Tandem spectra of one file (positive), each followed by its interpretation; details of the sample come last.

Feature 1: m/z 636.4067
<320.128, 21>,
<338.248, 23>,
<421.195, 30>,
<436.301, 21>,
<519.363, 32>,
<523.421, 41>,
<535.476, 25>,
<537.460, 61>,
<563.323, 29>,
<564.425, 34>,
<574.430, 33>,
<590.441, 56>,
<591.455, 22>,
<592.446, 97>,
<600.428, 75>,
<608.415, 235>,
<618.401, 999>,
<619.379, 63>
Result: Best ion formula, uncertain: C31H54N7O7+. This scan alone may not settle the call. RT 5.0 min.

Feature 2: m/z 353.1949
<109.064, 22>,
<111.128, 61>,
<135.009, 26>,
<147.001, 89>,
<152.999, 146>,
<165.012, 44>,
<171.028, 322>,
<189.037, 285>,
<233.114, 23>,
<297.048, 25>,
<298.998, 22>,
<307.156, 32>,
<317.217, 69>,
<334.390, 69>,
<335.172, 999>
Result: Composition C19H29O6+; not identified further. This scan alone may not settle the call. Much of the strong signal is not assigned to this ion. RT 4.9 min.

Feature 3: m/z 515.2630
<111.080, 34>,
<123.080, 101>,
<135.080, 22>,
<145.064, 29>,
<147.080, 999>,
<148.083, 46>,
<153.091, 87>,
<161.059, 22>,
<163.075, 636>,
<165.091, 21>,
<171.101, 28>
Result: Candidate ion formulas, none certain: C29H39O8+ 0.64; C30H35N4O4+ 0.13. If C29H39O8+: peaks explained: 163.075 C10H11O2+, 153.091 C9H13O2+, 147.080 C10H11O+, 123.080 C8H11O+. RT 4.4 min.

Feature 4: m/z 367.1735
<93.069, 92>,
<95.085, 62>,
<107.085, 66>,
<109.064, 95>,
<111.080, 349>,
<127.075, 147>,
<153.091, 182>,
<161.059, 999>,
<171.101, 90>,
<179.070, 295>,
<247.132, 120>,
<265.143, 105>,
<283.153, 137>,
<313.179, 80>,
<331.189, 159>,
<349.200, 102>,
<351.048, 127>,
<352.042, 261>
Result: C19H27O7+; most likely C19H26O7 as [M+H]+. No structure assigned. Confidence 0.76. RT 4.8 min.
Peaks:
- 93.069: C7H9+
- 95.085: C7H11+
- 107.085: C8H11+
- 109.064: C7H9O+
- 111.080: C7H11O+
- 127.075: C7H11O2+
- 153.091: C9H13O2+
- 161.059: C10H9O2+
- 171.101: C9H15O3+ (C10H12O4 lost)
- 179.070: C10H11O3+ (C9H16O4 lost)
- 247.132: C15H19O3+ (C4H8O4 lost)
- 265.143: C15H21O4+ (C4H6O3 lost)
- 283.153: C15H23O5+ (C4H4O2 lost)

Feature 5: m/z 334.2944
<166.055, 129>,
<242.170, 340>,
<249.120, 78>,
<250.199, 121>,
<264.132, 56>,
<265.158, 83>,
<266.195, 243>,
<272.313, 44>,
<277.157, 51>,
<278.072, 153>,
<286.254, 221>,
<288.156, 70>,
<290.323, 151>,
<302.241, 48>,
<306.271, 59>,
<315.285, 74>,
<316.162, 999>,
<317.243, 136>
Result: Best ion formula, uncertain: C18H40NO4+. This scan alone may not settle the call. Much of the strong signal is not assigned to this ion. RT 5.0 min.

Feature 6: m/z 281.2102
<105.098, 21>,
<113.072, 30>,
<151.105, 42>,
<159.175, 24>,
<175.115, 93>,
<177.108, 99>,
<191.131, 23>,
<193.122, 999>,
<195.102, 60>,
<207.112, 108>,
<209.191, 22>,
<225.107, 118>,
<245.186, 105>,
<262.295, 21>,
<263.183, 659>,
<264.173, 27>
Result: Best ion formula, uncertain: C17H29O3+. Confidence 0.79. RT 5.0 min.
Candidates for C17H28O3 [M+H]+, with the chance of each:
- CCC=CCC1C(=O)CCC1CCCCCC(=O)OC (7%)
- none of these (93%)
Peaks:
- 193.122: C12H17O2+ (C5H12O lost)
- 195.102: C11H15O3+ (C6H14 lost)

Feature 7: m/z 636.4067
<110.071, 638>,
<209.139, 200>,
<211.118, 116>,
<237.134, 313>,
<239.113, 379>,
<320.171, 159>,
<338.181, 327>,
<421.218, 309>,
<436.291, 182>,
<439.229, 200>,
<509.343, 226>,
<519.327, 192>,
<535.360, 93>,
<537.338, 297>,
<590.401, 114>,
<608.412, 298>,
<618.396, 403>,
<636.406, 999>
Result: C31H54N7O7+; most likely C31H53N7O7 as [M+H]+. No structure assigned. Confidence 0.78. RT 5.0 min.
Peaks:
- 110.071: C5H8N3+
- 209.139: C10H17N4O+
- 211.118: C9H15N4O2+
- 237.134: C11H17N4O2+
- 239.113: C10H15N4O3+
- 320.171: C15H22N5O3+
- 338.181: C15H24N5O4+
- 421.218: C19H29N6O5+
- 436.291: C22H38N5O4+
- 439.229: C19H31N6O6+ (C12H23NO lost)
- 509.343: C25H45N6O5+ (C6H9NO2 lost)
- 519.327: C26H43N6O5+ (C5H11NO2 lost)
- 535.360: C27H47N6O5+ (C4H7NO2 lost)
- 537.338: C26H45N6O6+ (C5H9NO lost)
- 590.401: C30H52N7O5+ (CH2O2 lost)
- 608.412: C30H54N7O6+ (CO lost)
- 618.396: C31H52N7O6+ (H2O lost)
- 636.406: precursor

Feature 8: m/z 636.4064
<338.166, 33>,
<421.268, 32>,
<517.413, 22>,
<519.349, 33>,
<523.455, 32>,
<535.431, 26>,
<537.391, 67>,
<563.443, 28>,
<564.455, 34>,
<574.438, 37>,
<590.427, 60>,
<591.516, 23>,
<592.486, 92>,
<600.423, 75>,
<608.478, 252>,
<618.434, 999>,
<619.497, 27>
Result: Best ion formula, uncertain: C31H54N7O7+. This scan alone may not settle the call. Much of the strong signal is not assigned to this ion. RT 4.8 min.

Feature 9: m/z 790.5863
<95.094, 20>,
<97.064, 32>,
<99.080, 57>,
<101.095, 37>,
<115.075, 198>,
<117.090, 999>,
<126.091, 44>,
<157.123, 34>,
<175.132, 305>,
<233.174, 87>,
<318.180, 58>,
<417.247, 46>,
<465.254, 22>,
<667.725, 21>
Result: [M+NH4]+ of C39H80O14, probably CC(O)COC(C)COC(C)COC(C)COC(C)COC(C)COC(C)COC(C)COC(C)COC(C)COC(C)COC(C)COC(C)CO. Likely class: Organooxygen compounds. Confidence 0.74. RT 4.9 min.
Candidates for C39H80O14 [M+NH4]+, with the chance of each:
- CC(O)COC(C)COC(C)COC(C)COC(C)COC(C)COC(C)COC(C)COC(C)COC(C)COC(C)COC(C)COC(C)CO (74%)
- none of these (26%)
Peaks:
- 99.080: C6H11O+
- 115.075: C6H11O2+
- 117.090: C6H13O2+
- 175.132: C9H19O3+
- 233.174: C12H25O4+
- 417.247: C21H37O8+

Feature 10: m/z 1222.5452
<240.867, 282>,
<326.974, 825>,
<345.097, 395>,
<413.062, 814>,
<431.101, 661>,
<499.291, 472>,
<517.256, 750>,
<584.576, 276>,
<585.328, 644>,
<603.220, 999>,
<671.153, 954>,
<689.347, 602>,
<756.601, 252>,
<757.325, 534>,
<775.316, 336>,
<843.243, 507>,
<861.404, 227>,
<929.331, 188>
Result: Best ion formula, uncertain: C56H88NO28+. Another ion of the same compound would help confirm this. RT 4.7 min.

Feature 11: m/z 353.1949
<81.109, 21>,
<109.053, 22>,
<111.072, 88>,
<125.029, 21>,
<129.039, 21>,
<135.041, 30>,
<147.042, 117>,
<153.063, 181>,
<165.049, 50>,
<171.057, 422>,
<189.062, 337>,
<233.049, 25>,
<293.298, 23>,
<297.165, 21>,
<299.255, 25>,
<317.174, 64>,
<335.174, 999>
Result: Composition C19H29O6+; not identified further. This scan alone may not settle the call. Much of the strong signal is not assigned to this ion. RT 4.7 min.

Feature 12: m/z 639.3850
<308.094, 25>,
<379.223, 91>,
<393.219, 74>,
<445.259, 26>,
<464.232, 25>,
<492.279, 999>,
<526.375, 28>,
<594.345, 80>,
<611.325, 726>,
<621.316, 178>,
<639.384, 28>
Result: Best ion formula, uncertain: C34H51N6O6+. This scan alone may not settle the call. Confidence 0.81. RT 4.4 min.
Peaks:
- 492.279: C24H38N5O6+ (C10H13N lost)
- 639.384: precursor

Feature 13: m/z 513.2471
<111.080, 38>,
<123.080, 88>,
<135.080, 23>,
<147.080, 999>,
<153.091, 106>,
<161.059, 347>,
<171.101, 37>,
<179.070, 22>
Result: Candidate ion formulas, none certain: C29H37O8+ 0.88. If right, neutral C29H36O8, [M+H]+. If C29H37O8+: assigned ions: 161.059 C10H9O2+, 153.091 C9H13O2+, 147.080 C10H11O+, 123.080 C8H11O+. RT 4.9 min.

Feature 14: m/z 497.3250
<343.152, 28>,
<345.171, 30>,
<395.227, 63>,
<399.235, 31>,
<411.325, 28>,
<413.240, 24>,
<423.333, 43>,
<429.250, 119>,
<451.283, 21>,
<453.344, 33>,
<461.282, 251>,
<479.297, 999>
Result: Composition C31H45O5+; not identified further. This scan alone may not settle the call. Much of the strong signal is not assigned to this ion. RT 4.2 min.

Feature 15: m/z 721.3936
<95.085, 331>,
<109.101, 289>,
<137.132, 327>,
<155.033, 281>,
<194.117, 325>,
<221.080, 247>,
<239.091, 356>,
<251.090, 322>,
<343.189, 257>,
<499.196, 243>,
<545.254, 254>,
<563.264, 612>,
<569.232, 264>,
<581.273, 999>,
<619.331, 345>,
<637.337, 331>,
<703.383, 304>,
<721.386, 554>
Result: Neutral losses: H2O to 703.383. Small ions: 155.033 C7H7O4+, 137.132 C10H17+, 109.101 C8H13+, 95.085 C7H11+. RT 5.0 min.

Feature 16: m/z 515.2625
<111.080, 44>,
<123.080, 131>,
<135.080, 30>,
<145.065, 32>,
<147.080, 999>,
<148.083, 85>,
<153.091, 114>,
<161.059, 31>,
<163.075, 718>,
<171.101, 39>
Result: Candidate ion formulas, none certain: C29H39O8+ 0.77. If C29H39O8+: fragments: 163.075 C10H11O2+, 153.091 C9H13O2+, 147.080 C10H11O+, 123.080 C8H11O+, 111.080 C7H11O+. RT 4.6 min.

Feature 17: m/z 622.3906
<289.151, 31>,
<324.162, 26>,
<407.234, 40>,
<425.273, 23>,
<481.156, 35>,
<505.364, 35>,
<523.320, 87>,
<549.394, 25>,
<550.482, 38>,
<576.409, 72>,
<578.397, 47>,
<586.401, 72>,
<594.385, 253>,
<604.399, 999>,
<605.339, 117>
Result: Composition C30H52N7O7+; not identified further. This scan alone may not settle the call. Much of the strong signal is not assigned to this ion. RT 4.8 min.

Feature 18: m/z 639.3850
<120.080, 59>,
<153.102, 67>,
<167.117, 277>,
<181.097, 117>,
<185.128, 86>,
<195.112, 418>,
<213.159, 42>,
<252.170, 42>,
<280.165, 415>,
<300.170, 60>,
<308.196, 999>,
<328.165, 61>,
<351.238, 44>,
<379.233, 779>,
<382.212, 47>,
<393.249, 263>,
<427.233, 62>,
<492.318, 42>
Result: Best ion formula, uncertain: C34H51N6O6+. Likely class: Carboxylic acids and derivatives. Confidence 0.82. RT 4.4 min.
Peaks:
- 120.080: C8H10N+
- 153.102: C8H13N2O+
- 167.117: C9H15N2O+
- 181.097: C9H13N2O2+
- 185.128: C9H17N2O2+
- 195.112: C10H15N2O2+
- 213.159: C11H21N2O2+
- 252.170: C13H22N3O2+
- 280.165: C14H22N3O3+
- 300.170: C17H22N3O2+
- 308.196: C16H26N3O3+
- 328.165: C18H22N3O3+
- 351.238: C18H31N4O3+
- 379.233: C19H31N4O4+
- 382.212: C22H28N3O3+
- 393.249: C20H33N4O4+
- 427.233: C23H31N4O4+

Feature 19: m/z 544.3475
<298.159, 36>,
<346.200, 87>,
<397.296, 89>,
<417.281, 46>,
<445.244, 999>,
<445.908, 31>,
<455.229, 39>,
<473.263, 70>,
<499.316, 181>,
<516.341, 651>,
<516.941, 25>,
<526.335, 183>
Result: Not annotated. RT 4.7 min.

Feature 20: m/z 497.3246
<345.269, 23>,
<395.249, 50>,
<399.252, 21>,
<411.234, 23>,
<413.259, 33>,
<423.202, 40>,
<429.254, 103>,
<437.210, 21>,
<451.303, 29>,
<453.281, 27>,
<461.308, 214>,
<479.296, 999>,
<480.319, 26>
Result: Composition C31H45O5+; not identified further. This scan alone may not settle the call. Much of the strong signal is not assigned to this ion. RT 4.4 min.

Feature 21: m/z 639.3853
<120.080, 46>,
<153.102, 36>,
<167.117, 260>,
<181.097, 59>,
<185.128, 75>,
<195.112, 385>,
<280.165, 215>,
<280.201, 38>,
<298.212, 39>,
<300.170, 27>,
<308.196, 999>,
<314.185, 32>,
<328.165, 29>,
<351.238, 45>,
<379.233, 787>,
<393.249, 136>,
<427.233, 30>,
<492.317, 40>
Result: Best ion formula, uncertain: C34H51N6O6+. Likely class: Carboxylic acids and derivatives. Confidence 0.82. RT 4.3 min.
Peaks:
- 120.080: C8H10N+
- 167.117: C9H15N2O+
- 181.097: C9H13N2O2+
- 185.128: C9H17N2O2+
- 195.112: C10H15N2O2+
- 280.165: C14H22N3O3+
- 308.196: C16H26N3O3+
- 351.238: C18H31N4O3+
- 379.233: C19H31N4O4+
- 393.249: C20H33N4O4+
- 492.317: C25H42N5O5+ (C9H9NO lost)

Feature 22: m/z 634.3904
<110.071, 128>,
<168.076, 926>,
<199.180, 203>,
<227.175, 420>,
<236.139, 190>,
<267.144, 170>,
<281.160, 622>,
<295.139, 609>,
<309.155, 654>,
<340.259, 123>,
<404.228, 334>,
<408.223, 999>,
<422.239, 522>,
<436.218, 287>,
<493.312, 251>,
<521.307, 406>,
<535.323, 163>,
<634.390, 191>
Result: C31H52N7O7+; most likely C31H51N7O7 as [M+H]+. No structure assigned. Confidence 0.71. RT 4.6 min.
Peaks:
- 110.071: C5H8N3+
- 168.076: C7H10N3O2+
- 199.180: C11H23N2O+
- 227.175: C12H23N2O2+
- 236.139: C12H18N3O2+
- 267.144: C12H19N4O3+
- 281.160: C13H21N4O3+
- 295.139: C13H19N4O4+
- 309.155: C14H21N4O4+
- 340.259: C18H34N3O3+
- 404.228: C20H30N5O4+
- 408.223: C19H30N5O5+
- 422.239: C20H32N5O5+
- 436.218: C20H30N5O6+ (C11H22N2O lost)
- 521.307: C25H41N6O6+ (C6H11NO lost)
- 535.323: C26H43N6O6+ (C5H9NO lost)
- 634.390: precursor

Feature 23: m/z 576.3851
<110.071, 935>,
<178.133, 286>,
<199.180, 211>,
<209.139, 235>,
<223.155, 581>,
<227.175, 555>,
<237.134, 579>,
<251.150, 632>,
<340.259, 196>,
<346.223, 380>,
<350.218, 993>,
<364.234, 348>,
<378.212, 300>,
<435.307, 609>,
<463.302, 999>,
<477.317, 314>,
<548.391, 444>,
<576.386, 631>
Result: C29H50N7O5+; most likely C29H49N7O5 as [M+H]+. No structure assigned. Likely class: Carboxylic acids and derivatives. Confidence 0.88. RT 4.4 min.
Peaks:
- 110.071: C5H8N3+
- 178.133: C10H16N3+
- 199.180: C11H23N2O+
- 209.139: C10H17N4O+
- 223.155: C11H19N4O+
- 227.175: C12H23N2O2+
- 237.134: C11H17N4O2+
- 251.150: C12H19N4O2+
- 340.259: C18H34N3O3+
- 346.223: C18H28N5O2+
- 350.218: C17H28N5O3+
- 364.234: C18H30N5O3+
- 378.212: C18H28N5O4+ (C11H22N2O lost)
- 435.307: C22H39N6O3+ (C7H11NO2 lost)
- 463.302: C23H39N6O4+ (C6H11NO lost)
- 477.317: C24H41N6O4+ (C5H9NO lost)
- 548.391: C28H50N7O4+ (CO lost)
- 576.386: precursor

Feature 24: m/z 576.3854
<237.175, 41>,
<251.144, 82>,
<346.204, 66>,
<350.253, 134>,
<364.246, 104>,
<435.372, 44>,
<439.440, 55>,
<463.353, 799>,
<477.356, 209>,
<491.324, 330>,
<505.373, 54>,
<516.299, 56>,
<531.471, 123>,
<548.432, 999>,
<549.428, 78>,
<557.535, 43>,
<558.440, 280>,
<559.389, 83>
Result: Best ion formula, uncertain: C29H50N7O5+. This scan alone may not settle the call. RT 4.2 min.

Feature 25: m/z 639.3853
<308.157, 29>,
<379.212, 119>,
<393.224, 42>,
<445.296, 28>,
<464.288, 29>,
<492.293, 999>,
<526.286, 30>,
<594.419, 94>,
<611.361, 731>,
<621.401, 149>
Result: Best ion formula, uncertain: C34H51N6O6+. This scan alone may not settle the call. Confidence 0.81. RT 4.3 min.
Peaks:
- 492.293: C25H40N4O6+•

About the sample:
Source given for the study: soil microbial community
Instrument: LTQ Orbitrap Velos Pro
Study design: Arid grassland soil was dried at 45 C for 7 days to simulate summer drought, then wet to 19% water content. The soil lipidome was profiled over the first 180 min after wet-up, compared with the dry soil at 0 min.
Material: arid grassland soil
Method: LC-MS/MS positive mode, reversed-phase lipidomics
Treatment: dry soil, no rewetting
Time: 0 min after wet-up
Data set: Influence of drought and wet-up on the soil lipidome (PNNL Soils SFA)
Keywords: soil lipidomics, drought, wet-up
Accession: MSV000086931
